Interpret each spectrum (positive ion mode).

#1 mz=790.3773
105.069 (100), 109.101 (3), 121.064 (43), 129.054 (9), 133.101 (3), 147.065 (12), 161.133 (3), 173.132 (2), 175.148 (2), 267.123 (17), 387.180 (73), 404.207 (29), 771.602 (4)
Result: Fragments with one fitting formula: 129.054 C6H9O3+, 121.064 C8H9O+, 105.069 C8H9+. RT = 10.2 min

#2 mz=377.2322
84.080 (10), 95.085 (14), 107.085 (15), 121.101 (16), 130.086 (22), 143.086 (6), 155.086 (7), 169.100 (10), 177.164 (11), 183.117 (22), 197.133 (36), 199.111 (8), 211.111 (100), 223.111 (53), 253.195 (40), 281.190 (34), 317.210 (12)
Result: Losses from the precursor: C2H4O2 to 317.210. Fragments with one fitting formula: 143.086 C11H11+, 121.101 C9H13+, 95.085 C7H11+, 84.080 C5H10N+. RT = 11.0 min

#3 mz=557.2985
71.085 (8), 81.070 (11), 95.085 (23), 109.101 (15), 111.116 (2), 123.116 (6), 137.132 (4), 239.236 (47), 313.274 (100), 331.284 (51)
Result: Tentatively the lipid SQMG 16:0 (C25H48O11S, [M+H]+). RT = 11.8 min.
Fragment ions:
  m/z 71.085 C5H11+
  m/z 81.070 C6H9+
  m/z 95.085 C7H11+
  m/z 109.101 C8H13+
  m/z 123.116 C9H15+
  m/z 239.236 C16H31O+
  m/z 313.274 C19H37O3+
  m/z 331.284 C19H39O4+

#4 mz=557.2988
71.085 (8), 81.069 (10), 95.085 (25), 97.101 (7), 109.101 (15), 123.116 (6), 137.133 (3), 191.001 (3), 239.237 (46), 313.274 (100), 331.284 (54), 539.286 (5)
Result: Tentatively the lipid SQMG 16:0 (C25H48O11S, [M+H]+). RT = 11.8 min.
Fragment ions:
  m/z 71.085 C5H11+
  m/z 81.069 C6H9+
  m/z 95.085 C7H11+
  m/z 97.101 C7H13+
  m/z 109.101 C8H13+
  m/z 123.116 C9H15+
  m/z 239.237 C16H31O+
  m/z 313.274 C19H37O3+
  m/z 331.284 C19H39O4+
  m/z 539.286 C25H47O10S+ (loss of H2O)

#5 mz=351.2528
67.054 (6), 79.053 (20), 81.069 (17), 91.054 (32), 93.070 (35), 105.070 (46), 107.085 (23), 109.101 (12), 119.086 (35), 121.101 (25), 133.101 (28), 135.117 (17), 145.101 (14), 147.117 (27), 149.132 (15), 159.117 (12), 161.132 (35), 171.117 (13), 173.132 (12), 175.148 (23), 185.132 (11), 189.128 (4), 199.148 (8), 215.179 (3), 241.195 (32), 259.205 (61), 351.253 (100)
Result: Tentatively the lipid MG 18:4 (C21H34O4, [M+H]+). RT = 11.9 min.
Fragment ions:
  m/z 67.054 C5H7+
  m/z 79.053 C6H7+
  m/z 81.069 C6H9+
  m/z 91.054 C7H7+
  m/z 93.070 C7H9+
  m/z 105.070 C8H9+
  m/z 107.085 C8H11+
  m/z 109.101 C8H13+
  m/z 119.086 C9H11+
  m/z 121.101 C9H13+
  m/z 133.101 C10H13+
  m/z 135.117 C10H15+
  m/z 145.101 C11H13+
  m/z 147.117 C11H15+
  m/z 149.132 C11H17+
  m/z 159.117 C12H15+ (loss of C9H20O4)
  m/z 161.132 C12H17+ (loss of C9H18O4)
  m/z 171.117 C13H15+ (loss of C8H20O4)
  m/z 173.132 C13H17+ (loss of C8H18O4)
  m/z 175.148 C13H19+ (loss of C8H16O4)
  m/z 185.132 C14H17+ (loss of C7H18O4)
  m/z 189.128 C13H17O+ (loss of C8H18O3)
  m/z 215.179 C16H23+ (loss of C5H12O4)
  m/z 241.195 C18H25+ (loss of C3H10O4)
  m/z 259.205 C18H27O+ (loss of C3H8O3)
  m/z 351.253 C21H35O4+ (precursor)

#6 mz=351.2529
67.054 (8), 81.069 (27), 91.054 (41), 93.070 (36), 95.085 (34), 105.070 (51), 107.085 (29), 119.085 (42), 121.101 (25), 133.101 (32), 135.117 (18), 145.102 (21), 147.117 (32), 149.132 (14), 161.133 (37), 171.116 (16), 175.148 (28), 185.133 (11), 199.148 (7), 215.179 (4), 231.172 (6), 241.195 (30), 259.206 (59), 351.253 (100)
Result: Tentatively the lipid MG 18:4 (C21H34O4, [M+H]+). RT = 11.9 min.
Fragment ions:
  m/z 67.054 C5H7+
  m/z 81.069 C6H9+
  m/z 91.054 C7H7+
  m/z 93.070 C7H9+
  m/z 95.085 C7H11+
  m/z 105.070 C8H9+
  m/z 107.085 C8H11+
  m/z 119.085 C9H11+
  m/z 121.101 C9H13+
  m/z 133.101 C10H13+
  m/z 135.117 C10H15+
  m/z 145.102 C11H13+
  m/z 147.117 C11H15+
  m/z 149.132 C11H17+
  m/z 161.133 C12H17+ (loss of C9H18O4)
  m/z 171.116 C13H15+ (loss of C8H20O4)
  m/z 175.148 C13H19+ (loss of C8H16O4)
  m/z 185.133 C14H17+ (loss of C7H18O4)
  m/z 215.179 C16H23+ (loss of C5H12O4)
  m/z 241.195 C18H25+ (loss of C3H10O4)
  m/z 259.206 C18H27O+ (loss of C3H8O3)
  m/z 351.253 C21H35O4+ (precursor)

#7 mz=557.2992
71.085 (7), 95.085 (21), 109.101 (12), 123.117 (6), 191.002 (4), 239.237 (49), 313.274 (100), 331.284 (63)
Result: Tentatively the lipid SQMG 16:0 (C25H48O11S, [M+H]+). RT = 12.1 min.
Fragment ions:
  m/z 71.085 C5H11+
  m/z 95.085 C7H11+
  m/z 109.101 C8H13+
  m/z 123.117 C9H15+
  m/z 239.237 C16H31O+
  m/z 313.274 C19H37O3+
  m/z 331.284 C19H39O4+

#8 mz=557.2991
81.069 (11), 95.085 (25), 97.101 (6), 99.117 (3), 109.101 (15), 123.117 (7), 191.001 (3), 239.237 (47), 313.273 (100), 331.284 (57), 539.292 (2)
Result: Tentatively the lipid SQMG 16:0 (C25H48O11S, [M+H]+). RT = 12.1 min.
Fragment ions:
  m/z 81.069 C6H9+
  m/z 95.085 C7H11+
  m/z 97.101 C7H13+
  m/z 109.101 C8H13+
  m/z 123.117 C9H15+
  m/z 239.237 C16H31O+
  m/z 313.273 C19H37O3+
  m/z 331.284 C19H39O4+

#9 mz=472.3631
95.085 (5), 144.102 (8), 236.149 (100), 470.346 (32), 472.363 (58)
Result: Tentative composition C26H50NO6+. RT = 12.5 min.
Fragment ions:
  m/z 95.085 C7H11+
  m/z 144.102 C7H14NO2+
  m/z 236.149 C10H22NO5+
  m/z 472.363 C26H50NO6+ (precursor)

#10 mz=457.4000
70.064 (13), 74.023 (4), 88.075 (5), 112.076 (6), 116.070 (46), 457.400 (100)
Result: Formula candidates: C26H53N2O4+ (100% of fragment height). The first would be C26H52N2O4 as [M+H]+. Under C26H53N2O4+: assigned ions: 116.070 C5H10NO2+, 112.076 C6H10NO+, 88.075 C4H10NO+, 74.023 C2H4NO2+, 70.064 C4H8N+. RT = 13.0 min

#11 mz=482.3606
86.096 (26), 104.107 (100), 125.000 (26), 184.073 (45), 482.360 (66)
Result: Probably LPC O-16:0, C24H52NO6P, as [M+H]+. RT = 13.0 min.
Fragment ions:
  m/z 86.096 C5H12N+
  m/z 104.107 C5H14NO+
  m/z 125.000 C2H6O4P+
  m/z 184.073 C5H15NO4P+
  m/z 482.360 C24H53NO6P+ (precursor)

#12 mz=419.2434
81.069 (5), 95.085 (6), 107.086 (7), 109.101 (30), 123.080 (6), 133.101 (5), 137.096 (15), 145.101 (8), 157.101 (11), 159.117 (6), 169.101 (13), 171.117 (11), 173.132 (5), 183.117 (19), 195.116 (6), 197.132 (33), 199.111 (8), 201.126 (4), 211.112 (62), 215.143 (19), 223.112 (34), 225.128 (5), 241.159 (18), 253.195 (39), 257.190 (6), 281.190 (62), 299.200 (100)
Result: Tentative composition C24H35O6+. RT = 13.1 min.
Fragment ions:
  m/z 81.069 C6H9+
  m/z 95.085 C7H11+
  m/z 107.086 C8H11+
  m/z 109.101 C8H13+
  m/z 123.080 C8H11O+
  m/z 133.101 C10H13+
  m/z 137.096 C9H13O+
  m/z 145.101 C11H13+
  m/z 157.101 C12H13+
  m/z 159.117 C12H15+
  m/z 169.101 C13H13+
  m/z 171.117 C13H15+
  m/z 173.132 C13H17+
  m/z 183.117 C14H15+
  m/z 195.116 C15H15+
  m/z 197.132 C15H17+
  m/z 199.111 C14H15O+
  m/z 211.112 C15H15O+
  m/z 215.143 C15H19O+
  m/z 223.112 C16H15O+ (loss of C8H20O5)
  m/z 241.159 C17H21O+ (loss of C7H14O5)
  m/z 253.195 C19H25+ (loss of C5H10O6)
  m/z 257.190 C18H25O+ (loss of C6H10O5)
  m/z 281.190 C20H25O+ (loss of C4H10O5)
  m/z 299.200 C20H27O2+ (loss of C4H8O4)

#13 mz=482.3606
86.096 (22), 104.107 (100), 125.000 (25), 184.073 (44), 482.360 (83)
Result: Probably LPC O-16:0, C24H52NO6P, as [M+H]+. RT = 13.1 min.
Fragment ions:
  m/z 86.096 C5H12N+
  m/z 104.107 C5H14NO+
  m/z 125.000 C2H6O4P+
  m/z 184.073 C5H15NO4P+
  m/z 482.360 C24H53NO6P+ (precursor)

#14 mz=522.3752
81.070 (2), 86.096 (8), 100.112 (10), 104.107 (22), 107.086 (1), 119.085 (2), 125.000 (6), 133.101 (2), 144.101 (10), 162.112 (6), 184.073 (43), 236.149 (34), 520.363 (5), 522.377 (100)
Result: Fragments with one fitting formula: 162.112 C7H16NO3+, 104.107 C5H14NO+, 100.112 C6H14N+, 86.096 C5H12N+. RT = 13.1 min

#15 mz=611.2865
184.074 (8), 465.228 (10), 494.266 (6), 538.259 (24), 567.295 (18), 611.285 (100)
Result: Losses from the precursor: CO2 to 567.295, C6H10O4 to 465.228. RT = 13.2 min

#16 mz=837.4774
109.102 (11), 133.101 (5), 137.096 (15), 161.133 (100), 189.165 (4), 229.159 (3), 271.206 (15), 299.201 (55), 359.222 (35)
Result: Fragments with one fitting formula: 161.133 C12H17+, 137.096 C9H13O+. RT = 13.3 min

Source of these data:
Species: Lobophora
MS platform: impact II
Preparation in this study: Organic extracts (MeOH; BuOH and EtOAc fractions of Dichothrix) analyzed by LC-MS/MS on a Bruker impact II.
Title: Sea Urchin Feeding studies
Tags: cyanobacteria, algae, sea urchin, molassamide, dictyol B
